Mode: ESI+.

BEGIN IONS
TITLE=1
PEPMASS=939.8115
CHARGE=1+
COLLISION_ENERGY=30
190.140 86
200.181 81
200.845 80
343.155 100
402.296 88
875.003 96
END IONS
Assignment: The ion is C59H107N2O6+. Another ion of the same compound would help confirm this. Much of the strong signal is not assigned to this ion. Observed at 215 s.

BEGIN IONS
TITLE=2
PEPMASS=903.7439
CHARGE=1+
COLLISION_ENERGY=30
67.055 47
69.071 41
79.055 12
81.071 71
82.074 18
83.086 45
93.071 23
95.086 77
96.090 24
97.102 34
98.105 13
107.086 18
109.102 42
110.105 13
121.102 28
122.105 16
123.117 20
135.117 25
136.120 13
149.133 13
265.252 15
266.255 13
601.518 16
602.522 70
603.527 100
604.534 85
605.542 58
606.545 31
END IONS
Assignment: Ion formula probably C57H100NaO6+. Estimated probability 0.75. Observed at 215 s.
Annotated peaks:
  601.518 C37H70NaO4+
  265.252 C16H34NaO+
  149.133 C11H17+
  135.117 C10H15+
  123.117 C9H15+
  121.102 C9H13+
  109.102 C8H13+
  107.086 C8H11+
  97.102 C7H13+
  95.086 C7H11+
  93.071 C7H9+
  83.086 C6H11+
  81.071 C6H9+
  79.055 C6H7+
  69.071 C5H9+
  67.055 C5H7+

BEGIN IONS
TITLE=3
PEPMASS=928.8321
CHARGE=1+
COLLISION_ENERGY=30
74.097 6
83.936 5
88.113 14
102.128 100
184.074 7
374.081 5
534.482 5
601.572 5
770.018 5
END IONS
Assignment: Ion formula probably C59H110NO6+. A better scan would help confirm this. Estimated probability 0.69. Observed at 211 s.

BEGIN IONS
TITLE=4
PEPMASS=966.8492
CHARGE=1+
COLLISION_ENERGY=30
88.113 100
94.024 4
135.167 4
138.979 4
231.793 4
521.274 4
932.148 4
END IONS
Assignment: Ion formula probably C62H112NO6+. Estimated probability 0.76. Observed at 212 s.

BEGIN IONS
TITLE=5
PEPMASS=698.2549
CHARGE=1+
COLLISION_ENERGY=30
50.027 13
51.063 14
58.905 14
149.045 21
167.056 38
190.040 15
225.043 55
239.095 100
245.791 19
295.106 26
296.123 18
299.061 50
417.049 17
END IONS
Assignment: Reads as siloxane background ion. Estimated probability 0.95. Observed at 220 s.

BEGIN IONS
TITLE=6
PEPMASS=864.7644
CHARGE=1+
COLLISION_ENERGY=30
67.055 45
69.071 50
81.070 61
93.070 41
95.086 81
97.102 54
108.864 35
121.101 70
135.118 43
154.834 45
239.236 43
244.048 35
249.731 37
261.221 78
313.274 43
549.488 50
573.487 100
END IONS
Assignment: Ion formula probably C53H102NO7+. The call may need more than this one scan. Observed at 202 s.

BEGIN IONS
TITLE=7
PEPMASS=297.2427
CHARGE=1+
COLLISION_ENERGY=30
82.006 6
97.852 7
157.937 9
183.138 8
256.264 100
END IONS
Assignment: The ion is C18H33O3+. A better scan would help confirm this. Much of the strong signal is not assigned to this ion. Observed at 205 s.

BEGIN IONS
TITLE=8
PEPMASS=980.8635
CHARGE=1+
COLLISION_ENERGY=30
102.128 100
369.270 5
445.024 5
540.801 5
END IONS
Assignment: Ion formula probably C63H114NO6+. Estimated probability 0.81. Observed at 212 s.

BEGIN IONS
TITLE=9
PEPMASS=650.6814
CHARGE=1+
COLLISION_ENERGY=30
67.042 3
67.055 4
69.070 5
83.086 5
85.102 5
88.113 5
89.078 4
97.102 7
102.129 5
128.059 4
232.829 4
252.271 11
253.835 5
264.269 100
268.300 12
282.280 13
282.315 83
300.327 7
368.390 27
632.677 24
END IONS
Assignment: No confident match or formula. The spectrum may be mixed. Observed at 204 s.

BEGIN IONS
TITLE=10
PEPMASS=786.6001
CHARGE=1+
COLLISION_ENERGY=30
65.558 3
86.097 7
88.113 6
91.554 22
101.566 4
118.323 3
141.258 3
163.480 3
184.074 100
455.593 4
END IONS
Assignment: The ion is C44H85NO8P+. Estimated probability 1.00. Observed at 218 s.
Annotated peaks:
  184.074 C5H15NO4P+
  88.113 C5H14N+
  86.097 C5H12N+

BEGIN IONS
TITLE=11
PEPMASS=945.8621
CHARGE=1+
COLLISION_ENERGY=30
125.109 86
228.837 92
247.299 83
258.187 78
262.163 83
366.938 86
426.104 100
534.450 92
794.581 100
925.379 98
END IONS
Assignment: Ion formula probably C59H113N2O6+. Another ion of the same compound would help confirm this. Much of the strong signal is not assigned to this ion. Observed at 222 s.

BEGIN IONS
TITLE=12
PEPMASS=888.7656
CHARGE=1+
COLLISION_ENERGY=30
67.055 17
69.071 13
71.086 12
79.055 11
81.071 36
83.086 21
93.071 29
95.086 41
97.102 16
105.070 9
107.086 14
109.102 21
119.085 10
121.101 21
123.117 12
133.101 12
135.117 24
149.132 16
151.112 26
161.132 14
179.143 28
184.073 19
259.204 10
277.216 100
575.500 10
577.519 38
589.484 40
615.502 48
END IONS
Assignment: The ion is C55H102NO7+. Likely class: Glycerolipids. Estimated probability 0.92. Observed at 204 s.
Annotated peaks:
  615.502 C39H67O5+
  589.484 C37H65O5+
  184.073 C9H12O4+•
  179.143 C12H19O+
  161.132 C12H17+
  151.112 C10H15O+
  135.117 C10H15+
  133.101 C10H13+
  123.117 C9H15+
  121.101 C9H13+
  119.085 C9H11+
  109.102 C8H13+
  107.086 C8H11+
  105.070 C8H9+
  97.102 C7H13+
  95.086 C7H11+
  93.071 C7H9+
  83.086 C6H11+
  81.071 C6H9+
  79.055 C6H7+
  71.086 C5H11+
  69.071 C5H9+
  67.055 C5H7+

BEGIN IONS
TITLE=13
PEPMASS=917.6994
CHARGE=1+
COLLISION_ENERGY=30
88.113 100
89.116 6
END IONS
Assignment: The ion is C57H98KO6+. Another ion of the same compound would help confirm this. Much of the strong signal is not assigned to this ion. Observed at 212 s.

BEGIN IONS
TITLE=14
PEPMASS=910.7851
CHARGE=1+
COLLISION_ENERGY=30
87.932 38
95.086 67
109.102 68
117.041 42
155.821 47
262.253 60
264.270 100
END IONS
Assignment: Ion formula probably C58H104NO6+. Estimated probability 0.85. Observed at 215 s.
Annotated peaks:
  264.270 C18H34N+
  109.102 C8H13+
  95.086 C7H11+

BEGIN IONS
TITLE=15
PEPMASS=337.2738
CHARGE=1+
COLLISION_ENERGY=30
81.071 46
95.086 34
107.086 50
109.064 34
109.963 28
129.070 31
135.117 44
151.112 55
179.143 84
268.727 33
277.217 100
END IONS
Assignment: A weak lead: FA 21:3;O, C21H36O3, [M+H]+. Estimated probability 0.59. Observed at 202 s.
Annotated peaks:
  277.217 C18H29O2+ (loss of C3H8O)
  151.112 C10H15O+
  135.117 C10H15+
  129.070 C10H9+
  107.086 C8H11+
  95.086 C7H11+
  81.071 C6H9+

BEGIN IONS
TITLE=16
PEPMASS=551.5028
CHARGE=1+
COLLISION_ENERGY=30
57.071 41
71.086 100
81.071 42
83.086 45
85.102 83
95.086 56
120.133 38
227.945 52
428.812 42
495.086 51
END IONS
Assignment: Ion formula probably C35H67O4+. Observed at 218 s.
Annotated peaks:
  95.086 C7H11+
  85.102 C6H13+
  83.086 C6H11+
  81.071 C6H9+
  71.086 C5H11+
  57.071 C4H9+

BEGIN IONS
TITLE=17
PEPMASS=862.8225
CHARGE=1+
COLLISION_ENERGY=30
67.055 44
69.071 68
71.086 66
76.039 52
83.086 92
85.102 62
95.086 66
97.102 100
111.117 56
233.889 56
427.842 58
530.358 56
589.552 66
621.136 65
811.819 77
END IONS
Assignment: Ion formula probably C55H108NO5+. Observed at 222 s.
Annotated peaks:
  111.117 C8H15+
  97.102 C7H13+
  95.086 C7H11+
  85.102 C6H13+
  83.086 C6H11+
  71.086 C5H11+
  69.071 C5H9+
  67.055 C5H7+

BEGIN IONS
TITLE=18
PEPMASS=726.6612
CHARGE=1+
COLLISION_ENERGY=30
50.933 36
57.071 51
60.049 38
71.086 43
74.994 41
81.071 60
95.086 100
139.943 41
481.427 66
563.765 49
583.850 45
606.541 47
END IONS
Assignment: Ion formula probably C44H88NO6+. Observed at 207 s.
Annotated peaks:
  481.427 C30H57O4+
  95.086 C7H11+
  81.071 C6H9+
  71.086 C5H11+
  57.071 C4H9+

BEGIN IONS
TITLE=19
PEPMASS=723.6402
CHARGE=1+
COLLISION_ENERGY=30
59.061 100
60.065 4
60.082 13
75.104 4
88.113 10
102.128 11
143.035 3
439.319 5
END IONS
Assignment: Ion formula probably C47H83N2O3+. Another ion of the same compound would help confirm this. Estimated probability 0.85. Observed at 200 s.
Annotated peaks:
  102.128 C6H16N+
  88.113 C5H14N+
  60.082 C3H10N+
  59.061 C2H7N2+

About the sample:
Sample origin: Homo sapiens
MS platform: Thermo Q Exactive Orbitrap
Study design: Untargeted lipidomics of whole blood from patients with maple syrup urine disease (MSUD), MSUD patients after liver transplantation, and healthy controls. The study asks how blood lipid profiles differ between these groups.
Sample: material: whole blood; extract: methanol; method: reversed-phase C18, positive mode; clinical group: healthy control; chromatography: Reversed phase; Phenomenex Kinetex C18 (30 x 2.1mm,1.7um)
Dataset: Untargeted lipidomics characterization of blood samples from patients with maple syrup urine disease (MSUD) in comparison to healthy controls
